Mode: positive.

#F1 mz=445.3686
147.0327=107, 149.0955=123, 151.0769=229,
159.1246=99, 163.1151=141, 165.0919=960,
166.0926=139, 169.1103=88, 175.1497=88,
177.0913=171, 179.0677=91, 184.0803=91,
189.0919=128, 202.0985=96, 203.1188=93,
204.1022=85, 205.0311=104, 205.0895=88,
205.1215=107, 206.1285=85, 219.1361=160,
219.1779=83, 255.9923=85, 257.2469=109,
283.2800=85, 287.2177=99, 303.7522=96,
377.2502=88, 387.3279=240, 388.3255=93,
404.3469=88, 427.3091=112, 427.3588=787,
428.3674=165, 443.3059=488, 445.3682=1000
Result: Tentative composition C29H49O3+. Confidence 0.81. RT 620 s.
Peak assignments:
- m/z 149.0955 C10H13O+
- m/z 151.0769 C9H11O2+
- m/z 165.0919 C10H13O2+
- m/z 175.1497 C13H19+
- m/z 177.0913 C11H13O2+
- m/z 189.0919 C12H13O2+
- m/z 205.1215 C13H17O2+
- m/z 219.1361 C14H19O2+
- m/z 257.2469 C16H33O2+ loss of C13H16O
- m/z 387.3279 C26H43O2+ loss of C3H6O
- m/z 427.3588 C29H47O2+ loss of H2O
- m/z 445.3682 precursor

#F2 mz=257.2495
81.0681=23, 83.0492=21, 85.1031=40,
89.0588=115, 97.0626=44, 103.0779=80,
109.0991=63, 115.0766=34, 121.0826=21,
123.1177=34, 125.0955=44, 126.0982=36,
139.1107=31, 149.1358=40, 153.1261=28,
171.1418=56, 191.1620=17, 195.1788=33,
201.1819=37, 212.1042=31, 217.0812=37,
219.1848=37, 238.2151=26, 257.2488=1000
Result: C16H33O2+; most likely C16H32O2 as [M+H]+. No structure assigned. RT 620 s.

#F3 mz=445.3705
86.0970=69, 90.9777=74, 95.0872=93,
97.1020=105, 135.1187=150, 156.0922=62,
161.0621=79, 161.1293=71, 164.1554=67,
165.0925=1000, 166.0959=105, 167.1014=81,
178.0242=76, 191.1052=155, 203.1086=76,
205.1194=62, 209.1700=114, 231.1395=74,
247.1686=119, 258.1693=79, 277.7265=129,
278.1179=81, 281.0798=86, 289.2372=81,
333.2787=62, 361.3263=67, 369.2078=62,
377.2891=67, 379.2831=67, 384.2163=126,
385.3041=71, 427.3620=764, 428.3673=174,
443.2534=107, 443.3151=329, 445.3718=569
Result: Composition C29H49O3+; not identified further. A better scan would help confirm this. RT 621 s.

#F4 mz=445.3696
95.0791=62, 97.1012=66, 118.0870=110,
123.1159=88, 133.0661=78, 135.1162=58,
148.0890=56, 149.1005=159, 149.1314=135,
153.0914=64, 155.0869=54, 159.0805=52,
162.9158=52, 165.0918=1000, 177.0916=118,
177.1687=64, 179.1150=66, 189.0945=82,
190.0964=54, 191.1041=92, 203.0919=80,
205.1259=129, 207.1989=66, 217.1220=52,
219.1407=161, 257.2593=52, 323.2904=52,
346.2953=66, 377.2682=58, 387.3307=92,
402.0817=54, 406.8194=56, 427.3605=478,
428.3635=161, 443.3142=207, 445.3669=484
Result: Tentative composition C29H49O3+. Confidence 0.71. RT 622 s.
Peak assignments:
- m/z 97.1012 C7H13+
- m/z 123.1159 C9H15+
- m/z 133.0661 C9H9O+
- m/z 135.1162 C10H15+
- m/z 149.1314 C11H17+
- m/z 153.0914 C9H13O2+
- m/z 155.0869 C12H11+
- m/z 159.0805 C11H11O+
- m/z 165.0918 C10H13O2+
- m/z 177.0916 C11H13O2+
- m/z 217.1220 C14H17O2+
- m/z 323.2904 C21H39O2+ loss of C8H10O
- m/z 427.3605 C29H47O2+ loss of H2O
- m/z 445.3669 precursor

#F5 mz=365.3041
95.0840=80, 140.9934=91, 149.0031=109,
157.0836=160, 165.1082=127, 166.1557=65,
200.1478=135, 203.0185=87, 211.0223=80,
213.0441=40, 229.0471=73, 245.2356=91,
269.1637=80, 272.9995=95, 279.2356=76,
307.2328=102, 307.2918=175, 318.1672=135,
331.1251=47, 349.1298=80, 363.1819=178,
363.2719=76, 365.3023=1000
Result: Tentative composition C21H42NaO3+. A better scan would help confirm this. RT 623 s.

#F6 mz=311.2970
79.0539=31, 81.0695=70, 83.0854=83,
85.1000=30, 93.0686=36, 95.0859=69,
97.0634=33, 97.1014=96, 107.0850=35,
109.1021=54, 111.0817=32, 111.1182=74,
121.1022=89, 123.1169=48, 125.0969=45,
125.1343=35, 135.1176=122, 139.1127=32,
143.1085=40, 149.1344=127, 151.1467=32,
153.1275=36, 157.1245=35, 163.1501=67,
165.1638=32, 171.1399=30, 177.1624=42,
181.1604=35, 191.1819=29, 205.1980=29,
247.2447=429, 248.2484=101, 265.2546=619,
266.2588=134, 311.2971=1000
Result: Likely the lipid FA 18:1 ethyl ester (C20H38O2, [M+H]+). A better scan would help confirm this. Confidence 0.81. RT 625 s.
Peak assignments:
- m/z 79.0539 C6H7+
- m/z 81.0695 C6H9+
- m/z 83.0854 C6H11+
- m/z 85.1000 C6H13+
- m/z 93.0686 C7H9+
- m/z 95.0859 C7H11+
- m/z 97.0634 C6H9O+
- m/z 97.1014 C7H13+
- m/z 107.0850 C8H11+
- m/z 109.1021 C8H13+
- m/z 111.0817 C7H11O+
- m/z 111.1182 C8H15+
- m/z 121.1022 C9H13+ loss of C11H26O2
- m/z 123.1169 C9H15+ loss of C11H24O2
- m/z 125.0969 C8H13O+ loss of C12H26O
- m/z 135.1176 C10H15+ loss of C10H24O2
- m/z 139.1127 C9H15O+ loss of C11H24O
- m/z 151.1467 C11H19+ loss of C9H20O2
- m/z 153.1275 C10H17O+ loss of C10H22O
- m/z 165.1638 C12H21+ loss of C8H18O2
- m/z 181.1604 C12H21O+ loss of C8H18O
- m/z 265.2546 C18H33O+ loss of C2H6O
- m/z 311.2971 precursor

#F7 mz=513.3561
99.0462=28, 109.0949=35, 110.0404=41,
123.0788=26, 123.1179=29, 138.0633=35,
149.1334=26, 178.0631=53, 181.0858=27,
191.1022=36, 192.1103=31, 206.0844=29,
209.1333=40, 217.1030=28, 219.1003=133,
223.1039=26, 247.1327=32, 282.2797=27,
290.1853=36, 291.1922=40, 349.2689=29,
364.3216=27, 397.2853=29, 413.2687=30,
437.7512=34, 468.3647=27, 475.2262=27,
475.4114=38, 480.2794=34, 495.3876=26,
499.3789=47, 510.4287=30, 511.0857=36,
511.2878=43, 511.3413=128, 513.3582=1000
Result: Tentative composition C30H50NaO5+. A better scan would help confirm this. RT 631 s.

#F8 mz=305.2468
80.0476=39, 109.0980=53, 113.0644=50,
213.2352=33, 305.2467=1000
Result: Tentative composition C20H33O2+. A better scan would help confirm this. RT 631 s.

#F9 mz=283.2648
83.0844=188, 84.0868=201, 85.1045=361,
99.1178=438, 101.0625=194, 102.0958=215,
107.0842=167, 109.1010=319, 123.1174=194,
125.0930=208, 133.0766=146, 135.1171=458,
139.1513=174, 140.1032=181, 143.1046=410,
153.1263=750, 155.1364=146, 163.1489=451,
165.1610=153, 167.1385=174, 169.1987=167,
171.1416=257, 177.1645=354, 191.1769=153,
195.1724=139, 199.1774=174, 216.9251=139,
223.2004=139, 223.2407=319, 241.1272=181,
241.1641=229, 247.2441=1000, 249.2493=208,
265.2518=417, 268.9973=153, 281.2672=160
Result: Composition C18H35O2+; not identified further. Some main peaks are unassigned, so the spectrum may be mixed. RT 632 s.

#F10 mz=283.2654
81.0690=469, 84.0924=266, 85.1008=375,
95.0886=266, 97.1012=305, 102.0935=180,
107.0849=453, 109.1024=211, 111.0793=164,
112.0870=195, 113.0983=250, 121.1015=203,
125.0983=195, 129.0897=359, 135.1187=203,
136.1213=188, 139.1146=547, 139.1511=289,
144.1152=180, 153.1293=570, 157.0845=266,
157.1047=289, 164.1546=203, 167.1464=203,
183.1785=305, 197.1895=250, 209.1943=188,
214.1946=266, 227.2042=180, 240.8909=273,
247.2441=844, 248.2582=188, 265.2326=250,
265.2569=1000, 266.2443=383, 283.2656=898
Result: Tentative composition C18H35O2+. RT 635 s.

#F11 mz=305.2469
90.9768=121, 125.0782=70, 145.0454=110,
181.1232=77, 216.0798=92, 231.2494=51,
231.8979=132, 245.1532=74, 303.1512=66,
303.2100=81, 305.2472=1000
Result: Tentative composition C20H33O2+. A better scan would help confirm this. RT 635 s.

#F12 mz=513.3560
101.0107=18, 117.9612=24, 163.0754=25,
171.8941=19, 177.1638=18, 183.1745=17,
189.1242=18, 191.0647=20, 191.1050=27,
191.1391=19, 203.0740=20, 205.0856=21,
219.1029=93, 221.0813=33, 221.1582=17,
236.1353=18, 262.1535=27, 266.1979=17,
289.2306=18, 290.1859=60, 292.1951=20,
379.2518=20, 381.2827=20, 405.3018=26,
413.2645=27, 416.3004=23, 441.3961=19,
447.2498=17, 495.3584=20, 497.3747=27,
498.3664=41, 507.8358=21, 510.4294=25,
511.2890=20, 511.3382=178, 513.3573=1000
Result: Tentative composition C30H50NaO5+. A better scan would help confirm this. RT 635 s.

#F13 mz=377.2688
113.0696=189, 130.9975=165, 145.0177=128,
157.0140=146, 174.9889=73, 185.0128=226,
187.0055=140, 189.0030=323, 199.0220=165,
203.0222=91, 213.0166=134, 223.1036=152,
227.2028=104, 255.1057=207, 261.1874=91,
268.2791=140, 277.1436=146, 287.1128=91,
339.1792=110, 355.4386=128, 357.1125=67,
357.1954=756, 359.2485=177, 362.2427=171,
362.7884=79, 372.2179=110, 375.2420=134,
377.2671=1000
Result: Tentative composition C21H38NaO4+. This ion alone may not settle the call. Some main peaks are unassigned, so the spectrum may be mixed. RT 635 s.

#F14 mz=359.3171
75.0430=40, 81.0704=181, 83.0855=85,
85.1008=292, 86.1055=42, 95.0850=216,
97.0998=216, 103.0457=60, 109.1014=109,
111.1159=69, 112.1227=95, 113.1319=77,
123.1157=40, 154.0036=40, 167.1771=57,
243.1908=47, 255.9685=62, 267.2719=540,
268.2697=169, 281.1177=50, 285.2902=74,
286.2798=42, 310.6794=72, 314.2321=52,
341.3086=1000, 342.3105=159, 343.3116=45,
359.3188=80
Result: Likely the lipid MG 18:0 (C21H42O4, [M+H]+). Confidence 0.74. RT 637 s.
Peak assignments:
- m/z 75.0430 C3H7O2+
- m/z 81.0704 C6H9+
- m/z 83.0855 C6H11+
- m/z 85.1008 C6H13+
- m/z 95.0850 C7H11+
- m/z 97.0998 C7H13+
- m/z 109.1014 C8H13+
- m/z 111.1159 C8H15+
- m/z 113.1319 C8H17+
- m/z 123.1157 C9H15+
- m/z 341.3086 C21H41O3+ loss of H2O
- m/z 359.3188 precursor

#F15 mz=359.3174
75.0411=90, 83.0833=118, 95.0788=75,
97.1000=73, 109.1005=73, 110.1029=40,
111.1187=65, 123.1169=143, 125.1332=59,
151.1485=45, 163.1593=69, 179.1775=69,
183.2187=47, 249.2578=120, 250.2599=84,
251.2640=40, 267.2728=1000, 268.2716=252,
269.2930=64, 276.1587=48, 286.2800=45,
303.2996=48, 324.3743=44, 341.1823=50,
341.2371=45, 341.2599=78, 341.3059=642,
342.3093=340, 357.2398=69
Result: Composition C21H43O4+; not identified further. A better scan would help confirm this. Some main peaks are unassigned, so the spectrum may be mixed. RT 638 s.

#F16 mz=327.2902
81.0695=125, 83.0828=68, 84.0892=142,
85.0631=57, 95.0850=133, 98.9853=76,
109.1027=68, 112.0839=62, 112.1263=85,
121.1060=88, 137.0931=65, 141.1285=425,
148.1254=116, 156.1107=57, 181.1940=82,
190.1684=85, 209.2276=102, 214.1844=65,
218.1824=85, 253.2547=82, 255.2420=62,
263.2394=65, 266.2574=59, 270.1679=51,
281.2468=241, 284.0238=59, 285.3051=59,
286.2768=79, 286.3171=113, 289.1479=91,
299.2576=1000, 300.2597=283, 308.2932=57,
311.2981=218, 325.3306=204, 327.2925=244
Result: Tentative composition C20H39O3+. Confidence 0.58. RT 640 s.
Peak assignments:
- m/z 81.0695 C6H9+
- m/z 85.0631 C5H9O+
- m/z 95.0850 C7H11+
- m/z 109.1027 C8H13+
- m/z 141.1285 C9H17O+ loss of C11H22O2
- m/z 181.1940 C13H25+ loss of C7H14O3
- m/z 209.2276 C15H29+ loss of C5H10O3
- m/z 253.2547 C17H33O+ loss of C3H6O2
- m/z 263.2394 C18H31O+ loss of C2H8O2
- m/z 281.2468 C18H33O2+ loss of C2H6O
- m/z 299.2576 C18H35O3+ loss of C2H4
- m/z 327.2925 precursor

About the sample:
Organism or sample type: Mus musculus
Instrument: maXis
Preparation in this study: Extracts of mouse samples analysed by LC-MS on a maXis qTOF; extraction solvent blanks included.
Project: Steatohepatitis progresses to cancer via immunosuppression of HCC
Tags: HCC, NAFLD, NASH
